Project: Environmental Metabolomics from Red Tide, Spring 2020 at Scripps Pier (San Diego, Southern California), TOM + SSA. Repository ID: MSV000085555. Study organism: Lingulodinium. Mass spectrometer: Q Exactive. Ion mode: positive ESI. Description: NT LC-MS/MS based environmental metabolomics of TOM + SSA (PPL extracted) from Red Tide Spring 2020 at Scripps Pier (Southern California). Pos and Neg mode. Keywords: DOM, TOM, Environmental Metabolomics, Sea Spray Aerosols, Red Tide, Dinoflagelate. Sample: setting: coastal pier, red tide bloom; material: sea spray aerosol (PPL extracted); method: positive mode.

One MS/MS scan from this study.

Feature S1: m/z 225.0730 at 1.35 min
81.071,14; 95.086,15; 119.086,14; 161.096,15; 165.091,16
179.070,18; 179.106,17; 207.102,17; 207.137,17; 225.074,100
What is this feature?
Ion C9H14NaO5+, likely [M+Na]+ of C9H14O5; structure open. A better scan would help confirm this.
Peaks:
  81.071 C6H9+
  95.086 C7H11+
  225.074 precursor
